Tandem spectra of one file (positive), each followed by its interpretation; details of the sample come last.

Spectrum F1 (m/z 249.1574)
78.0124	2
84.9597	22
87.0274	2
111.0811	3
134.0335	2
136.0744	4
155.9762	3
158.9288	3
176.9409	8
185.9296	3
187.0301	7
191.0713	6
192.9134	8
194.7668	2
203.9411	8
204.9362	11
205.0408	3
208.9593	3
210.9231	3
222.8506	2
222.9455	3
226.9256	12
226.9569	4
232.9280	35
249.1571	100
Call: Composition C12H22N2NaO2+; not identified further. This scan alone may not settle the call. Retention 57 s.

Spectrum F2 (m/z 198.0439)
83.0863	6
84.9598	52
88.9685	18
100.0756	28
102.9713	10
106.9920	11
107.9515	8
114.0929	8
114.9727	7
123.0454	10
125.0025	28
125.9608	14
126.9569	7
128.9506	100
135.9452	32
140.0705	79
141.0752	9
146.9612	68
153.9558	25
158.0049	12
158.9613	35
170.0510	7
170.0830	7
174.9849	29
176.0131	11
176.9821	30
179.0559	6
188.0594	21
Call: Unassigned. Retention 61 s.

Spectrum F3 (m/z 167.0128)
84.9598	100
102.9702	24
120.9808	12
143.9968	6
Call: Likely inorganic or metal-containing ion. Confidence 0.80. Retention 88 s.

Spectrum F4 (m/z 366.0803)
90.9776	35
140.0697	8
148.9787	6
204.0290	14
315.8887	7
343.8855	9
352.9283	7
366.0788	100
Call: Likely inorganic or metal-containing ion. Confidence 0.65. Retention 43 s.

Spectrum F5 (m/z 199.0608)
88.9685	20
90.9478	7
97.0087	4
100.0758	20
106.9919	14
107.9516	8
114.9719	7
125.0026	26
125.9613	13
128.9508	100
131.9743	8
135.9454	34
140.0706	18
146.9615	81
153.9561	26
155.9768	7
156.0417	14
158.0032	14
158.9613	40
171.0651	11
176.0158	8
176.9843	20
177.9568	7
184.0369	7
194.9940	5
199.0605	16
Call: C9H11O5+; most likely C9H10O5 as [M+H]+. No structure assigned. Some main peaks are unassigned, so the spectrum may be mixed. Retention 97 s.

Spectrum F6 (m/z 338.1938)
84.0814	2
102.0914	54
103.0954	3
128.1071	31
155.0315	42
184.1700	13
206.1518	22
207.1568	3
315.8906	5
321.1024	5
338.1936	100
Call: Tentative composition C16H29NNaO5+. Confidence 0.64. Retention 103 s.
Structure candidates for C16H29NO5 [M+Na]+, most likely first: COC(=O)CCC(=O)OC1CC(C)(C)N(CCO)C(C)(C)C1 (in silico), p=0.12; not listed, p=0.88
Annotated peaks: 84.0814 C5H10N+; 102.0914 C5H12NO+; 128.1071 C7H14NO+; 155.0315 C5H8NaO4+; 184.1700 C11H22NO+; 206.1518 C11H21NNaO+; 338.1936 precursor

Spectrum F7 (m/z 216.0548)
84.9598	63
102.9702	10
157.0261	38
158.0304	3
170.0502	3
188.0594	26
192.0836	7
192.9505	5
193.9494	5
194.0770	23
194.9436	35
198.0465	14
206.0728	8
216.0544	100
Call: Probably not a sample metabolite as such: calcium adduct ion, CaC8H13N2ONa+. Confidence 0.62. Retention 60 s.

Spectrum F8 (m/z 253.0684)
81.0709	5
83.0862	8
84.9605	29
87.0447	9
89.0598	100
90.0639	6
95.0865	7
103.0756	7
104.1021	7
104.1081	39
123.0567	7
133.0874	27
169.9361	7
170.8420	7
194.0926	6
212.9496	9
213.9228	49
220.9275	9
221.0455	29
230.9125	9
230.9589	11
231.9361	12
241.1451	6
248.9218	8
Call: Tentative composition C10H14NaO6+. This ion alone may not settle the call. Retention 97 s.

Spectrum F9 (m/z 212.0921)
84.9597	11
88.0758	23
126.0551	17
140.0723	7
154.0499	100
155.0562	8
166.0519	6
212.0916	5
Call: Tentative composition C10H14NO4+. This ion alone may not settle the call. Confidence 0.61. Retention 92 s.
Annotated peaks: 88.0758 C4H10NO+; 126.0551 C6H8NO2+ (loss of C4H6O2); 154.0499 C7H8NO3+ (loss of C3H6O); 212.0916 precursor

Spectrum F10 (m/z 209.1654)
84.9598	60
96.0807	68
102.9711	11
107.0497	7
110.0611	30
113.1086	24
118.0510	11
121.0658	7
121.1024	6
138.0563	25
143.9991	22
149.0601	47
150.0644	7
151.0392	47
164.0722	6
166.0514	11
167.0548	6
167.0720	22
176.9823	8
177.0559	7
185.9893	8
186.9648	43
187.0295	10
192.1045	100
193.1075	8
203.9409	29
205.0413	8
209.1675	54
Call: By mass alone: 107.0497 C7H7O+, 96.0807 C6H10N+. Retention 52 s.

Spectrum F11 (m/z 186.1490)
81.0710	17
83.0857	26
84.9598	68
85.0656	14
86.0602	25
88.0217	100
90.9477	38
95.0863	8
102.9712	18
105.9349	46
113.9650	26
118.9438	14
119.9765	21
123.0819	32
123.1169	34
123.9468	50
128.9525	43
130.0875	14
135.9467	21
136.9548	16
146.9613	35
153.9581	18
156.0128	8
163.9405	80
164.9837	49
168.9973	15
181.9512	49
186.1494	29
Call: Composition C10H20NO2+; not identified further. Some main peaks are unassigned, so the spectrum may be mixed. Retention 109 s.

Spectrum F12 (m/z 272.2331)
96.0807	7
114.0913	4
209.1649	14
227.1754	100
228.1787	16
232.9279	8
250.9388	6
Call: Mass differences fit C2H7N to 227.1754. By mass alone: 96.0807 C6H10N+. Ranked ion formulas (unconfirmed): C14H30N3O2+ (50% of fragment height). Retention 51 s.

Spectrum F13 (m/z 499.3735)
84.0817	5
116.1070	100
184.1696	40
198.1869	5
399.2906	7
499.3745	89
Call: Tentative composition C27H51N2O6+. Confidence 0.78. Retention 103 s.
Structure candidates for C27H50N2O6 [M+H]+, most likely first: CCCON1C(C(C)C)CC(OC(=O)CC(=O)OC2CC(C(C)C)N(OC)C(C)(C)C2)CC1(C)C, p=0.12; CCCON1C(C)(C)CC(OC(=O)CC(=O)OC2CC(C)(C)N(OCCC)C(C)(C)C2)CC1(C)C, p=0.08; CC1(C)CC(OC(=O)CCCC(=O)OC2CC(C)(C)N(CCO)C(C)(C)C2)CC(C)(C)N1CCO (in silico), p=0.03; not listed, p=0.77
Annotated peaks: 84.0817 C5H10N+; 116.1070 C6H14NO+; 184.1696 C11H22NO+; 399.2906 C26H39O3+; 499.3745 precursor

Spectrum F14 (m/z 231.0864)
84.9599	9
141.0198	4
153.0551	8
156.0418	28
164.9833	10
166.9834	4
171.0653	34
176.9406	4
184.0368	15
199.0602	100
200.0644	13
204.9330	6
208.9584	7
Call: C10H15O6+; most likely C10H14O6 as [M+H]+. No structure assigned. Confidence 0.77. Retention 96 s.
Annotated peaks: 153.0551 C8H9O3+ (loss of C2H6O3); 156.0418 C7H8O4+•; 171.0653 C8H11O4+ (loss of C2H4O2); 184.0368 C8H8O5+•; 199.0602 C9H11O5+ (loss of CH4O)

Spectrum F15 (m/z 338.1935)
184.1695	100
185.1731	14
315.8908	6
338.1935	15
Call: Tentative composition C16H29NNaO5+. This ion alone may not settle the call. Confidence 0.78. Retention 81 s.
Annotated peaks: 184.1695 C11H22NO+; 338.1935 precursor

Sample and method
Sample origin: Zea mays with Bacillus subtilis
Mass spectrometer: Q-Exactive
Study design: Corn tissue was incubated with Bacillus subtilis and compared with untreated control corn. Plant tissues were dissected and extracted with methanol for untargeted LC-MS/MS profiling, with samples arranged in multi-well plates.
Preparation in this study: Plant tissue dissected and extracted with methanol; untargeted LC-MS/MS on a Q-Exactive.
Extract: methanol
Material: corn plant tissue
Treatment: Bacillus subtilis inoculation
Study: Corn-Bacillus Interaction V
